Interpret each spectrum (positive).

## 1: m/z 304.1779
245.1288 999 C14H17N2O2+ (loss of CH5N3)
217.1339 493 C13H17N2O+ (loss of C2H5N3O)
98.0603 196 C5H8NO+
304.1749 196 C15H22N5O2+ precursor
200.1070 180 C13H14NO+
120.0800 176 C8H10N+
175.0870 137 C10H11N2O+
246.1310 137
172.1093 101
84.0808 86 C5H10N+
86.0975 70
91.0546 62 C7H7+
99.0626 61
244.1451 60 C14H18N3O+ (loss of CH4N2O)
102.0911 45 C5H12NO+
113.0692 44
Call: [M+H]+ of C15H21N5O2; probably N=C(N)NCCCC1NC(=O)C(Cc2ccccc2)NC1=O or a near isomer. Class: Carboxylic acids and derivatives. Eluted at 1.9 min.
Chance of each structure for C15H21N5O2 [M+H]+: N=C(N)NCCCC1NC(=O)C(Cc2ccccc2)NC1=O (73%); something else (27%)

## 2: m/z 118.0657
91.0549 999 C7H7+ (loss of HCN)
118.0651 506 C8H8N+ precursor
89.0377 154 C7H5+ (loss of CH3N)
103.0526 154
92.0596 135
115.0522 119
90.0448 75
Call: The ion is C8H8N+. A better scan would help confirm this. Eluted at 1.9 min.

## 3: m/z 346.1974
201.1241 999 C9H17N2O3+
183.1120 739 C9H15N2O2+
102.0543 562 C4H8NO2+
84.0454 358
157.1009 313 C12H13+
156.0802 262 C11H10N+
184.1150 262
110.0699 252
86.0974 249 C5H12N+
156.1008 247
116.0682 236
127.0840 235
128.0892 194
155.1172 188 C8H15N2O+
138.0899 186
173.1352 156
285.0772 154
118.0897 153
247.1204 149 C14H17NO3+•
88.0380 140
130.1048 135
145.0957 135
187.1082 133 C8H15N2O3+
189.0893 132 C10H11N3O+•
84.0812 130 C5H10N+
101.0704 127 C4H9N2O+
144.0798 125 C10H10N+
128.0729 124
130.0857 117 C6H12NO2+
229.1201 117 C13H15N3O+•
183.1504 109
202.1305 108
188.0711 104 C11H10NO2+
231.1248 103 C14H17NO2+•
217.1582 101 C13H19N3+•
93.0489 100
Call: Ion formula probably C15H28N3O6+. A better scan would help confirm this. Eluted at 2.0 min.
Chance of each structure for C15H27N3O6 [M+H]+: Leu-Asp-Val, CC(C)CC(N)C(=O)NC(CC(=O)O)C(=O)NC(C(=O)O)C(C)C (10%); Asp-Ile-Val, CCC(C)C(NC(=O)C(N)CC(=O)O)C(=O)NC(C(=O)O)C(C)C (9%); Glu-Val-Val, CC(C)C(NC(=O)C(NC(=O)C(N)CCC(=O)O)C(C)C)C(=O)O (5%); Asp-Leu-Val, CC(C)CC(NC(=O)C(N)CC(=O)O)C(=O)NC(C(=O)O)C(C)C (4%); Ile-Asp-Val, CCC(C)C(N)C(=O)NC(CC(=O)O)C(=O)NC(C(=O)O)C(C)C (3%); something else (69%)

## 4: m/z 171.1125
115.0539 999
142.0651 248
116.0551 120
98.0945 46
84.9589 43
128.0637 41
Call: Ion formula probably C8H15N2O2+. Some main peaks are unassigned, so the spectrum may be mixed. Eluted at 2.0 min.

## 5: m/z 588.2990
285.1184 999
303.1302 797
187.1081 694 C8H15N2O3+
202.0821 689 C7H12N3O4+
129.1019 274 C6H13N2O+
268.0941 239
286.1223 193
384.2095 180 C13H30N5O8+
402.1932 175
215.1037 165
84.0814 163 C5H10N+
188.0708 163 C11H10NO2+
186.0596 158
173.1318 152 C13H17+
185.0523 130
115.0499 125 C4H7N2O2+
356.1906 125
269.0979 123
200.1055 121
244.1220 121 C14H16N2O2+•
199.1049 118 C4H15N4O5+
223.1415 105
272.0545 101 C14H10NO5+
215.1400 99 C10H19N2O3+
494.2247 97 C22H32N5O8+ (loss of C2H10N2O2)
141.0973 94
243.1403 94
251.0707 92 C16H11O3+
275.1488 92
380.6707 92
132.1057 90
203.0974 90
144.0837 88
183.1159 88 C14H15+
308.1743 86
358.1752 84
Call: Ion formula probably C24H42N7O10+. A better scan would help confirm this. Eluted at 2.0 min.

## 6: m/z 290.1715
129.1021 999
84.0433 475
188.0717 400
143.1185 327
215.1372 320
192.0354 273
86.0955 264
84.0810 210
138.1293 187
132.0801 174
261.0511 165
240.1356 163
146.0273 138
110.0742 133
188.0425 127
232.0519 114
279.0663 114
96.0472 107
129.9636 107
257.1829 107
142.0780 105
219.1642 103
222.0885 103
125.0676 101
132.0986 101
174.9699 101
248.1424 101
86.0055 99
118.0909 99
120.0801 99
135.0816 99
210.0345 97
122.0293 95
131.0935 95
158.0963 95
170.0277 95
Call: The ion is C12H24N3O5+. A better scan would help confirm this. Eluted at 2.0 min.

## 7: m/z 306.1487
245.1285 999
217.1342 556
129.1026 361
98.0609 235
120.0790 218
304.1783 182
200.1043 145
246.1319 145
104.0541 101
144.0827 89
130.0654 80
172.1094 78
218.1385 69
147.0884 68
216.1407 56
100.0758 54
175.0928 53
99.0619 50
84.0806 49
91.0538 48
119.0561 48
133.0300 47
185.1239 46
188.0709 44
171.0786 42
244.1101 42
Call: Ion formula probably C12H24N3O4S+. A better scan would help confirm this. Eluted at 2.0 min.

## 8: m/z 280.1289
120.0808 999 C8H10N+
166.0848 143
84.0811 104 C5H10N+
91.0555 99
87.0553 92 C3H7N2O+
121.0863 87
103.0574 64
130.0639 55
175.1215 49
88.0382 48
149.0554 48 C4H9N2O4+
Call: C13H18N3O4+; most likely C13H17N3O4 as [M+H]+. No structure assigned. Eluted at 2.0 min.

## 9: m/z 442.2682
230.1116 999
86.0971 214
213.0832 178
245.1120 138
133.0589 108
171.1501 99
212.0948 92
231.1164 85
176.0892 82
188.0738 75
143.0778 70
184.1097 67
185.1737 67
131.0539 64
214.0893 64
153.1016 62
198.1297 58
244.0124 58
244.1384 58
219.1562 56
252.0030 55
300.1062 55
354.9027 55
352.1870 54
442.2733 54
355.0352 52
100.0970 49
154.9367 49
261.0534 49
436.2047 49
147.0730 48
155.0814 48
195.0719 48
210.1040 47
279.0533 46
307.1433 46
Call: The ion is C20H36N5O6+. A better scan would help confirm this. Eluted at 2.1 min.

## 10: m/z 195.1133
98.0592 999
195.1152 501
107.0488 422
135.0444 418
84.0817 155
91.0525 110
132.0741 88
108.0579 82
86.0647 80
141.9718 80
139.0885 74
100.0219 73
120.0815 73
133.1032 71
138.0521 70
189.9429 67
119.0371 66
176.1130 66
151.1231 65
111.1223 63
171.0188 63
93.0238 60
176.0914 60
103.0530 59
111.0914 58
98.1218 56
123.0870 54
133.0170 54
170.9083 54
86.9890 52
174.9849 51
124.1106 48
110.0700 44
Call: The ion at 98.0592 would be the monomer if this is a proton-bound dimer. Formula candidates: C10H15N2O2+ (score 0.34, explains 53%). Small ions: 151.1231 C9H15N2+, 120.0815 C8H10N+, 111.0914 C6H11N2+, 84.0817 C5H10N+. Possible markers: 84.0817 (lysine or pipecolate immonium). Eluted at 2.1 min.

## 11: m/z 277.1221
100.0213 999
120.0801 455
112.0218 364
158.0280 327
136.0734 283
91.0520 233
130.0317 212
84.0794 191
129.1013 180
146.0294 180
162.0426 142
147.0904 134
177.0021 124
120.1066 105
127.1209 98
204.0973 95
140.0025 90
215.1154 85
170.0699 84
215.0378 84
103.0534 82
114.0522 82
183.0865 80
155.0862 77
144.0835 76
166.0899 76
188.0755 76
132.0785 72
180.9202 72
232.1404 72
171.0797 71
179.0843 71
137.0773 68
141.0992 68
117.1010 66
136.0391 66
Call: Formula candidates: C11H21N2O4S+ (score 0.12, explains 52%). Small ions: 155.0862 C12H11+, 120.0801 C8H10N+, 103.0534 C8H7+. Possible markers: 120.0801 (phenylalanine immonium). Eluted at 2.1 min.

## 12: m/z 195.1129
98.0600 999 C5H8NO+ (loss of C5H7NO)
195.1130 363 C10H15N2O2+ precursor
107.0507 253
135.0431 158 C8H7O2+ (loss of C2H8N2)
84.9589 55
110.0718 50
109.0398 48 C5H5N2O+ (loss of C5H10O)
85.0860 41
Call: The ion is C10H15N2O2+. A better scan would help confirm this. Eluted at 2.1 min.

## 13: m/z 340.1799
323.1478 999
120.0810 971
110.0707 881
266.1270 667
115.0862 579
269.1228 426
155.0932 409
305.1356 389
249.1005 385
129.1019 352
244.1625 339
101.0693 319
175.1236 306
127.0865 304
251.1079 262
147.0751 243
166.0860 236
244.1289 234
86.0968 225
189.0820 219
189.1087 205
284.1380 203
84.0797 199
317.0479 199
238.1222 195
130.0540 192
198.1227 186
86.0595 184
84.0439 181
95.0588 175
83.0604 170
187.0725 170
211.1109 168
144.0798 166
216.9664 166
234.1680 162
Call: Small ions: 120.0810 C8H10N+, 115.0862 C5H11N2O+, 110.0707 C5H8N3+, 86.0968 C5H12N+, 86.0595 C4H8NO+, 84.0439 C4H6NO+, 83.0604 C4H7N2+. Possible markers: 120.0810 (phenylalanine immonium), 110.0707 (histidine immonium), 86.0968 (leucine or isoleucine immonium). Eluted at 2.2 min.

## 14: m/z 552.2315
203.1025 999 C8H15N2O4+
136.0743 534 C6H8N4+•
127.0854 361
195.0846 227
187.0690 195 C5H9N5O3+•
468.2592 192
226.1188 169 C10H16N3O3+
340.0743 162 C8H14N5O10+
137.0806 156
112.0507 154 C4H6N3O+
189.0866 154 C7H13N2O4+
115.0895 151
350.7190 149
480.3464 147
86.0953 143
129.1022 143 C6H13N2O+
475.1593 125
110.0704 123 C5H8N3+
396.4825 123
171.0760 117 C7H11N2O3+
204.1047 117
423.0591 115
132.1016 112 C6H14NO2+
181.0998 112
550.3000 112
195.1455 110 C6H19N4O3+
226.0828 110 C9H12N3O4+
283.1397 110
299.1688 110
91.0542 108 C7H7+
217.0909 108
439.1930 108
143.0838 106
173.0555 106 C6H9N2O4+
184.0173 106
296.1306 106 C21H16N2+•
Call: C24H34N5O10+; most likely C24H33N5O10 as [M+H]+. No structure assigned. Class: Polypeptides. A better scan would help confirm this. Eluted at 2.2 min.
Chance of each structure for C24H33N5O10 [M+H]+: CC(NC(=O)C(N)CC(=O)O)C(=O)NC(Cc1ccc(O)cc1)C(=O)N1CCCC1C(=O)NC(CO)C(=O)O (44%); something else (56%)

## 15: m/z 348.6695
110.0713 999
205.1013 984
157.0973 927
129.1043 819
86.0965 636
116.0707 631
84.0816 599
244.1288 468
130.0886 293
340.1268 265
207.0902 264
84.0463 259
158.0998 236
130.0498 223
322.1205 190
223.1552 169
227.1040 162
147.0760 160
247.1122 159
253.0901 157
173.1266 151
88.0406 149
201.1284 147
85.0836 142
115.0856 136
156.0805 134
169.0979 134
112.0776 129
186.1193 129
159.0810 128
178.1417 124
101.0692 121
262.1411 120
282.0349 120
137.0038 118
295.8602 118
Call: Small ions: 147.0760 C5H11N2O3+, 130.0498 C5H8NO3+, 116.0707 C5H10NO2+, 86.0965 C5H12N+, 84.0816 C5H10N+. Possible markers: 86.0965 (leucine or isoleucine immonium), 84.0816 (lysine or pipecolate immonium). Eluted at 2.2 min.

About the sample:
Organism: Gardnerella vaginalis
MS platform: maXis
Material: bacterial culture
Strain: Gardnerella vaginalis JCP8151B
Extract: methanol
Time: 72 h anaerobic incubation
Method: polar C18 reverse phase, positive ESI, maXis Q-ToF
Medium: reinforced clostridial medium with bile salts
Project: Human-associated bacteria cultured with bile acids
